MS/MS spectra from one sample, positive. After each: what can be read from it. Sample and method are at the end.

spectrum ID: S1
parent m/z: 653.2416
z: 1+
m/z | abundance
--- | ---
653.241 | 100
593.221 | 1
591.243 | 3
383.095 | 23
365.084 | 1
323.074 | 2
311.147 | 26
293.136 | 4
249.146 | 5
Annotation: Ion C29H42NaO15+, likely [M+Na]+ of C29H42O15; structure open. This ion alone may not settle the call. (p = 0.78). Elutes at 301 s.
Peak assignments: 653.241: precursor; 593.221: C27H38NaO13+ (loss of C2H4O2); 591.243: C28H40NaO12+ (loss of CH2O3); 383.095: C15H20NaO10+; 365.084: C15H18NaO9+; 323.074: C13H16NaO8+; 311.147: C14H24NaO6+; 293.136: C14H22NaO5+; 249.146: C13H22NaO3+

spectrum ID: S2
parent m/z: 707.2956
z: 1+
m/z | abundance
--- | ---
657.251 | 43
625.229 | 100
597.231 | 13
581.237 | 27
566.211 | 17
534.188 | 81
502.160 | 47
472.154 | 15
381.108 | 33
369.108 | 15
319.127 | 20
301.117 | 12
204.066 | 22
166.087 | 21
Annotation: Fragments with one fitting formula: 166.087 C9H12NO2+. Formula: undetermined. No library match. Elutes at 303 s.

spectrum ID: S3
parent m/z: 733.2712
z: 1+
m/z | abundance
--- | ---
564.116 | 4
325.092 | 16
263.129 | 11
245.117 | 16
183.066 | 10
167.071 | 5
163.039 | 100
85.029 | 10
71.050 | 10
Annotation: Ion C36H45O16+, likely [M+H]+ of C36H44O16; structure open. (p = 0.74). Elutes at 307 s.
Peak assignments: 325.092: C15H17O8+; 263.129: C15H19O4+; 245.117: C15H17O3+; 183.066: C9H11O4+; 167.071: C9H11O3+; 163.039: C9H7O3+; 85.029: C4H5O2+; 71.050: C4H7O+

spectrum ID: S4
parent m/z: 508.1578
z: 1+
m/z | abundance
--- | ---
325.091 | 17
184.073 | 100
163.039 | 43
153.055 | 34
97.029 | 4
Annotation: Fragments with one fitting formula: 153.055 C8H9O3+. Formula candidates: C25H27NNaO9+ (93% of fragment height). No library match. Elutes at 308 s.

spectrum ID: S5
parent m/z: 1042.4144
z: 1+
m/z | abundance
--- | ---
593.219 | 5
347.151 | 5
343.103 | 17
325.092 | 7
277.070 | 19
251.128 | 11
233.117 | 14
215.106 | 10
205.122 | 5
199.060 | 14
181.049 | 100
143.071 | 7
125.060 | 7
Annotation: Ion C48H68NO24+, likely [2M+NH4]+ of C24H32O12; structure open. This ion alone may not settle the call. (p = 0.76). Elutes at 310 s.
Peak assignments: 347.151: C19H23O6+; 343.103: C15H19O9+; 325.092: C15H17O8+; 277.070: C14H13O6+; 251.128: C14H19O4+; 233.117: C14H17O3+; 215.106: C14H15O2+; 205.122: C13H17O2+; 199.060: C9H11O5+; 181.049: C9H9O4+; 143.071: C7H11O3+; 125.060: C7H9O2+

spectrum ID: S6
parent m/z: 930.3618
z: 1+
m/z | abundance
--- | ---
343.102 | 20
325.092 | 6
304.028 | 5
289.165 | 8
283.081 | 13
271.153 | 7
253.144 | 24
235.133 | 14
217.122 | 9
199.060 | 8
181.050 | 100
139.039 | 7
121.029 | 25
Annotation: Ion C42H60NO22+, likely [2M+NH4]+ of C21H28O11; structure open. This ion alone may not settle the call. (p = 0.72). Elutes at 311 s.
Peak assignments: 325.092: C15H17O8+; 289.165: C14H25O6+; 283.081: C13H15O7+; 253.144: C14H21O4+; 235.133: C14H19O3+; 217.122: C14H17O2+; 199.060: C9H11O5+; 181.050: C9H9O4+; 139.039: C7H7O3+; 121.029: C7H5O2+

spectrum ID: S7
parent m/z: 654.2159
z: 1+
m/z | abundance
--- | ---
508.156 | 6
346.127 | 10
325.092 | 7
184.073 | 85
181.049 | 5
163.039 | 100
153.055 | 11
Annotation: Fragments with one fitting formula: 153.055 C8H9O3+. Formula candidates: C31H37NNaO13+ (97% of fragment height). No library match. Elutes at 311 s.

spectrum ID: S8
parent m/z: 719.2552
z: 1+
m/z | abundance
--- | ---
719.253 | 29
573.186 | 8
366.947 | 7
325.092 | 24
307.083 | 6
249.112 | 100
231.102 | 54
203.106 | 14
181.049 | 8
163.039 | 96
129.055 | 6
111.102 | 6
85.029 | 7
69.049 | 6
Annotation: Tentative composition C33H44NaO16+. A better scan would help confirm this. (p = 0.67). Elutes at 313 s.
Peak assignments: 719.253: precursor; 325.092: C15H17O8+; 307.083: C15H15O7+; 249.112: C14H17O4+; 231.102: C14H15O3+; 203.106: C13H15O2+; 181.049: C9H9O4+; 163.039: C9H7O3+; 129.055: C6H9O3+; 85.029: C4H5O2+

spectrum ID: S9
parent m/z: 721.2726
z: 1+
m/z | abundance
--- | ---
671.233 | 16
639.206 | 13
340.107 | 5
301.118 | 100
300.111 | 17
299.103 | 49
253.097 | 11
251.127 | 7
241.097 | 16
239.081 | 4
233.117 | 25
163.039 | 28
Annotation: Tentative composition C35H45O16+. A better scan would help confirm this. Some main peaks are unassigned, so the spectrum may be mixed. Elutes at 315 s.

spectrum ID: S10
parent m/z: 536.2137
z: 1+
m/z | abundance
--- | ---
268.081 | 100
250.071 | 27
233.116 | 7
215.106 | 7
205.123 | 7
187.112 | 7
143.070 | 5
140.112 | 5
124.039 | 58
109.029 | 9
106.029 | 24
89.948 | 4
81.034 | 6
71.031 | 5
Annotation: Tentative composition C26H34NO11+. (p = 0.79). Elutes at 317 s.
Peak assignments: 268.081: C12H14NO6+; 250.071: C12H12NO5+; 205.123: C13H17O2+; 187.112: C13H15O+; 143.070: C7H11O3+; 124.039: C6H6NO2+; 109.029: C6H5O2+; 106.029: C6H4NO+; 81.034: C5H5O+

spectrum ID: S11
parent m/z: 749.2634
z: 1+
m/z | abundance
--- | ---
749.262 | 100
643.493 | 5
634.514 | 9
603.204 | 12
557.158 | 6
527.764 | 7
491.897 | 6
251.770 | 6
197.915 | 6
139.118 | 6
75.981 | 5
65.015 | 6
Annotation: Tentative composition C34H46NaO17+. Elutes at 319 s.

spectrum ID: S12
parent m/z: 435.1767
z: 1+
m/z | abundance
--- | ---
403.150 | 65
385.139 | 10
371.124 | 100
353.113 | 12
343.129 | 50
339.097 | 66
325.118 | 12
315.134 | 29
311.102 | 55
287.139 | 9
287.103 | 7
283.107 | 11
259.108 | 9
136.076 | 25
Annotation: Ion C21H27N2O8+, likely [M+H]+ of C21H26N2O8; structure open. (p = 0.81). Elutes at 321 s.
Peak assignments: 403.150: C20H23N2O7+ (loss of CH4O); 371.124: C19H19N2O6+ (loss of C2H8O2); 353.113: C19H17N2O5+ (loss of C2H10O3); 343.129: C18H19N2O5+ (loss of C3H8O3); 339.097: C18H15N2O5+ (loss of C3H12O3); 325.118: C18H17N2O4+; 315.134: C17H19N2O4+; 287.139: C16H19N2O3+; 287.103: C15H15N2O4+; 259.108: C14H15N2O3+; 136.076: C8H10NO+

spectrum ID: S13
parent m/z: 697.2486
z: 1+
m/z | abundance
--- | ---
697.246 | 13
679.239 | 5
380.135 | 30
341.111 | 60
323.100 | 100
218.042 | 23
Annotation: Tentative composition C34H42NaO14+. This ion alone may not settle the call. Elutes at 322 s.

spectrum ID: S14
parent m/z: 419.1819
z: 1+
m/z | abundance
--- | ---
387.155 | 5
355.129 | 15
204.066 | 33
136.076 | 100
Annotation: Tentative composition C21H27N2O7+. This ion alone may not settle the call. (p = 0.62). Elutes at 325 s.
Peak assignments: 387.155: C20H23N2O6+ (loss of CH4O); 355.129: C19H19N2O5+ (loss of C2H8O2); 204.066: C11H10NO3+; 136.076: C8H10NO+

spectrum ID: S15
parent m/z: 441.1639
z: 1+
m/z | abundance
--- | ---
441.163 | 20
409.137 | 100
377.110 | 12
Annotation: Neutral losses: CH4O to 409.137. Formula candidates: C27H25N2O2S+ (73% of fragment height). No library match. Elutes at 325 s.

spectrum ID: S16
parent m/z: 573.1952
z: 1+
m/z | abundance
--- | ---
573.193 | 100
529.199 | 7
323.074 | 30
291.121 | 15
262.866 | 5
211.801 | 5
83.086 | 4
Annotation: Tentative composition C27H34NaO12+. (p = 0.84). Elutes at 329 s.
Peak assignments: 573.193: precursor; 323.074: C13H16NaO8+; 291.121: C14H20NaO5+; 83.086: C6H11+

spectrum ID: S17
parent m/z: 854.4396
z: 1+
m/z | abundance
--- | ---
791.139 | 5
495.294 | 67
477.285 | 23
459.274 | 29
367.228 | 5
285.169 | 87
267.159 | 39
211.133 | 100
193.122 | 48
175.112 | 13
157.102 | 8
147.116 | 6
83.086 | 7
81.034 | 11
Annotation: Tentative composition C39H68NO19+. (p = 0.68). Elutes at 329 s.
Peak assignments: 477.285: C27H41O7+; 459.274: C27H39O6+; 367.228: C24H31O3+; 267.159: C15H23O4+; 211.133: C12H19O3+; 193.122: C12H17O2+; 175.112: C12H15O+; 157.102: C12H13+; 147.116: C11H15+; 83.086: C6H11+; 81.034: C5H5O+

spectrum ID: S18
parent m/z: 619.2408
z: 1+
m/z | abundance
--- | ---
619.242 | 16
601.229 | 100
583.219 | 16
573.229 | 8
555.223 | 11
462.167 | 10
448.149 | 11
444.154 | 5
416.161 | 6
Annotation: Tentative composition C31H39O13+. A better scan would help confirm this. (p = 0.81). Elutes at 330 s.
Peak assignments: 619.242: precursor; 601.229: C31H37O12+ (loss of H2O); 583.219: C31H35O11+ (loss of 2 H2O); 555.223: C30H35O10+ (loss of CH2O2 + H2O)

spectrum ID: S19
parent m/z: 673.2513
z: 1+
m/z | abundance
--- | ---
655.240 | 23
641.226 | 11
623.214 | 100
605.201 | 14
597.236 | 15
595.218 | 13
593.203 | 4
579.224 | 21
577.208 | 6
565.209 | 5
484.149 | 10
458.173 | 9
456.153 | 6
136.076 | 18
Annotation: Ion C35H37N4O10+, likely [M+H]+ of C35H36N4O10; structure open. Class: Tetrapyrroles and derivatives. A better scan would help confirm this. (p = 0.89). Elutes at 331 s.
Peak assignments: 655.240: C35H35N4O9+ (loss of H2O); 641.226: C34H33N4O9+ (loss of CH4O); 623.214: C34H31N4O8+ (loss of CH6O2); 605.201: C31H31N3O10+•; 597.236: C33H33N4O7+ (loss of C2H4O3); 595.218: C33H31N4O7+ (loss of C2H6O3); 593.203: C33H29N4O7+ (loss of C2H8O3); 458.173: C26H24N3O5+; 136.076: C8H10NO+

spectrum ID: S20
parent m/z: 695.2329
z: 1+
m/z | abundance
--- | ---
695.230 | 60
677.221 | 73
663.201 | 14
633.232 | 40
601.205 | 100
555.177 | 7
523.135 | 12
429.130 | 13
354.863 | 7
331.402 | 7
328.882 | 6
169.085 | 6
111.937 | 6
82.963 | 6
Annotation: Ion C35H36N4NaO10+, likely [M+Na]+ of C35H36N4O10; structure open. Class: Tetrapyrroles and derivatives. This ion alone may not settle the call. (p = 0.76). Elutes at 331 s.
Peak assignments: 695.230: precursor; 633.232: C34H34N4NaO7+ (loss of CH2O3)

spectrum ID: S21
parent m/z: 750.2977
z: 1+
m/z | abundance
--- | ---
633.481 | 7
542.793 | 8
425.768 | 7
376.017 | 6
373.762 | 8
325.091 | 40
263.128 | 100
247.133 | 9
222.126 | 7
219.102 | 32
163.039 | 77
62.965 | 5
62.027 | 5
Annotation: Ion C36H48NO16+, likely [M+NH4]+ of C36H44O16; structure open. (p = 0.78). Elutes at 336 s.
Peak assignments: 263.128: C15H19O4+; 247.133: C15H19O3+; 219.102: C13H15O3+; 163.039: C9H7O3+

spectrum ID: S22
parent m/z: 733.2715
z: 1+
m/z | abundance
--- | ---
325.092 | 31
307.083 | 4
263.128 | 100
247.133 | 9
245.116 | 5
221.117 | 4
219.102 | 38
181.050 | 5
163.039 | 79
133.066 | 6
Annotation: Tentative composition C36H45O16+. (p = 0.78). Elutes at 340 s.
Peak assignments: 325.092: C15H17O8+; 263.128: C15H19O4+; 247.133: C15H19O3+; 219.102: C13H15O3+; 181.050: C9H9O4+; 163.039: C9H7O3+; 133.066: C9H9O+

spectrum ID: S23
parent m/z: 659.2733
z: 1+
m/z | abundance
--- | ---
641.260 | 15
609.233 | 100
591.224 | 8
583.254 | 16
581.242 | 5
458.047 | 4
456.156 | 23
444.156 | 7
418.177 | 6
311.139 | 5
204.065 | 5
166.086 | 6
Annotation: Formula candidates: C35H39N4O9+ (87% of fragment height). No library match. Elutes at 343 s.

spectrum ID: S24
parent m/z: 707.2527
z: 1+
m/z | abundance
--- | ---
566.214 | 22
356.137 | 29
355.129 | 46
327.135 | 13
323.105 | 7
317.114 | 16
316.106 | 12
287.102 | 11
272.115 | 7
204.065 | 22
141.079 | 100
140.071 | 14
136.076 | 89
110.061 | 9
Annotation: Fragments with one fitting formula: 140.071 C7H10NO2+, 136.076 C8H10NO+, 110.061 C6H8NO+. Formula: undetermined. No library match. Elutes at 345 s.

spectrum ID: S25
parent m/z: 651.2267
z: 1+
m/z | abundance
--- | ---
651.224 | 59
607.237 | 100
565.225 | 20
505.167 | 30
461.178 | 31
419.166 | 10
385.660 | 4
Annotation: Tentative composition C29H40NaO15+. (p = 0.71). Elutes at 346 s.
Peak assignments: 651.224: precursor; 607.237: C28H40NaO13+ (loss of CO2); 565.225: C26H38NaO12+ (loss of C3H2O3); 461.178: C22H30NaO9+

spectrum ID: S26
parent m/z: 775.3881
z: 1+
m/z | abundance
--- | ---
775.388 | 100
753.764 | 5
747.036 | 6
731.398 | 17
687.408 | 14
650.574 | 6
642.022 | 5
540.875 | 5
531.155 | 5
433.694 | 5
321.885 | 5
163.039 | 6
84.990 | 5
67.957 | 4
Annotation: Tentative composition C39H60NaO14+. Elutes at 348 s.

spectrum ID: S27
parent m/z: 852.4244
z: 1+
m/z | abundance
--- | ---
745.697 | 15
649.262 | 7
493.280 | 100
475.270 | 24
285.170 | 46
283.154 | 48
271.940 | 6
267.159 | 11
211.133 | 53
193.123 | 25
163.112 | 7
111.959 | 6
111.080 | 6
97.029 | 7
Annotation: Tentative composition C39H66NO19+. (p = 0.74). Elutes at 351 s.
Peak assignments: 493.280: C27H41O8+; 475.270: C27H39O7+; 285.170: C15H25O5+; 283.154: C15H23O5+; 267.159: C15H23O4+; 211.133: C12H19O3+; 193.123: C12H17O2+; 163.112: C11H15O+; 97.029: C5H5O2+

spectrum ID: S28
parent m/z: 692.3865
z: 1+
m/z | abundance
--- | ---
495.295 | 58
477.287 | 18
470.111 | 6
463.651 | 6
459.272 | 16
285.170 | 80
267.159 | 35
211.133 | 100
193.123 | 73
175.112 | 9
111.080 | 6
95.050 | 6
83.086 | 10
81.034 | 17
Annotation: Probably MGDG 24:4;O4, C33H54O14, as [M+NH4]+. (p = 0.80). Elutes at 354 s.
Peak assignments: 495.295: C27H43O8+; 285.170: C15H25O5+; 267.159: C15H23O4+; 211.133: C12H19O3+; 193.123: C12H17O2+; 175.112: C12H15O+; 111.080: C7H11O+; 95.050: C6H7O+; 83.086: C6H11+; 81.034: C5H5O+

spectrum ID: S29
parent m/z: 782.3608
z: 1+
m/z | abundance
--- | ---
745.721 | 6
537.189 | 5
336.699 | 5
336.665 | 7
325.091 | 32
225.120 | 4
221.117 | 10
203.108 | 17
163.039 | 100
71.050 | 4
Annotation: Tentative composition C38H56NO16+. This ion alone may not settle the call. (p = 0.55). Elutes at 373 s.
Peak assignments: 221.117: C13H17O3+; 203.108: C13H15O2+; 163.039: C9H7O3+; 71.050: C4H7O+

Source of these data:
Source: Acanthus mollis
MS platform: Orbitrap Fusion
Material: leaf
Setting: botanical garden, adult live plants
Dataset: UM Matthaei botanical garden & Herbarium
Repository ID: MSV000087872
